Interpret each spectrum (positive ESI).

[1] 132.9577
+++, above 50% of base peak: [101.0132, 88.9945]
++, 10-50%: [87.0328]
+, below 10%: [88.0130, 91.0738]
Reads as inorganic or metal-containing ion. A better scan would help confirm this. RT 14.0 min.

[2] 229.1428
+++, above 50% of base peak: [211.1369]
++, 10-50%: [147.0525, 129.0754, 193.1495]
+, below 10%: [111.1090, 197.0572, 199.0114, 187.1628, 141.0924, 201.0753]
Ion formula probably C12H21O4+. Much of the strong signal is not assigned to this ion. RT 14.0 min.

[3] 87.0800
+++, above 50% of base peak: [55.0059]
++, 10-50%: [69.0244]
The ion is C5H11O+. A better scan would help confirm this. Much of the strong signal is not assigned to this ion. RT 14.0 min.

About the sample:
Organism: Homo sapiens
MS platform: LTQ Orbitrap Velos (Thermo Scientific)
Preparation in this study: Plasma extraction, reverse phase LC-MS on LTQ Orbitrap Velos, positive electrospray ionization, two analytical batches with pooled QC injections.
Material: maternal plasma
Dataset: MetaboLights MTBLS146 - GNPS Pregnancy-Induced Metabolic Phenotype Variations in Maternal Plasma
Keywords: Homo sapiens
MassIVE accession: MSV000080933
